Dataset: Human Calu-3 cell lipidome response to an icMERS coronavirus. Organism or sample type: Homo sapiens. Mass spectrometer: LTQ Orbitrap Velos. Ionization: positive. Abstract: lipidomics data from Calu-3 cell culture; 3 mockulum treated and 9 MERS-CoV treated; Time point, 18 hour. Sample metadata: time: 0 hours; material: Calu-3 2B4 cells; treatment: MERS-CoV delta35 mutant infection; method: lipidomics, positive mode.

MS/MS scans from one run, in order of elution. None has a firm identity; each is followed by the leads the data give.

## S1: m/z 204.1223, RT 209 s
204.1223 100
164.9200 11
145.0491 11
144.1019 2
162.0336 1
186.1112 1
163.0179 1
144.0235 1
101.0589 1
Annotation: Neutral losses: C3H9N to 145.0491, C2H4O2 to 144.1019. Fragments with one fitting formula: 144.1019 C7H14NO2+.

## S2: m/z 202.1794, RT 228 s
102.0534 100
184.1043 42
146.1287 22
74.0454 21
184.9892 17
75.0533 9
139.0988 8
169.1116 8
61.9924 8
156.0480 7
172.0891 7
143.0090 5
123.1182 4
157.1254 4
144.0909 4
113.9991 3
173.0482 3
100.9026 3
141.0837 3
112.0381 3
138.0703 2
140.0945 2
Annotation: Ion formula probably C11H24NO2+. Much of the strong signal is not assigned to this ion.

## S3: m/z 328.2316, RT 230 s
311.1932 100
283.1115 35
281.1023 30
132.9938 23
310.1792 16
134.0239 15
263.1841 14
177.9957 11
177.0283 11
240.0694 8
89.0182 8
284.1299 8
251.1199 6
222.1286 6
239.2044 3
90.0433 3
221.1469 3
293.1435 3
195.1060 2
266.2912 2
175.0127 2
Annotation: Ion formula probably C14H34NO7+. This scan alone may not settle the call.

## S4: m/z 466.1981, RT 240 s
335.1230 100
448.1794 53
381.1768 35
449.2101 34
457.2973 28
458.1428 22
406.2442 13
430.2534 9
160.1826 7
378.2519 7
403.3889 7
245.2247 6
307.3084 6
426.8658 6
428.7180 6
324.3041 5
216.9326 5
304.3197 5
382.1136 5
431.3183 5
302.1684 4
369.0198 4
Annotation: Ion formula probably C22H32N3O6S+. This scan alone may not settle the call.

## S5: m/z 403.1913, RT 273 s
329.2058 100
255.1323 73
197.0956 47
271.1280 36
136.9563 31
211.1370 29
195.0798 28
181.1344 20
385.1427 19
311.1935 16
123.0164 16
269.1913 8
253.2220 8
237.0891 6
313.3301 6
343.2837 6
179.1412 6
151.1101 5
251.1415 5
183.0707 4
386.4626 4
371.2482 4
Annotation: Ion formula probably C17H32NaO9+. This scan alone may not settle the call. Much of the strong signal is not assigned to this ion.

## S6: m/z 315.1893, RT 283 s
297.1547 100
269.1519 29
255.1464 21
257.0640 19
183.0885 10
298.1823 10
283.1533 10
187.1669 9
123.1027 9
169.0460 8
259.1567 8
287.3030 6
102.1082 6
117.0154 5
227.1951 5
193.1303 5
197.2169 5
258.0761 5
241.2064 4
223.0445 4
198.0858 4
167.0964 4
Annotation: The ion is C15H27N2O5+. This ion alone may not settle the call.

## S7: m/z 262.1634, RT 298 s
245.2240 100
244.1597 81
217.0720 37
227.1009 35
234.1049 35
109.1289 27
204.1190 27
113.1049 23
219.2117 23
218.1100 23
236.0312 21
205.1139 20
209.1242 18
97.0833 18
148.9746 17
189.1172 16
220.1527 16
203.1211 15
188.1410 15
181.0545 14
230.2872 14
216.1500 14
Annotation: Neutral losses: C2H2O to 220.1527.

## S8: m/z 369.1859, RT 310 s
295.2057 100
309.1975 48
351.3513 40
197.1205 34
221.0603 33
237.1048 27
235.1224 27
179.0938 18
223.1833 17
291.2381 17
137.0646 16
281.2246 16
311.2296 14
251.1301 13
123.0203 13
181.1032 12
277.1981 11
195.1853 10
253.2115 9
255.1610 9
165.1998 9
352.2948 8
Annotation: Ion formula probably C17H30NaO7+. This scan alone may not settle the call. Much of the strong signal is not assigned to this ion.
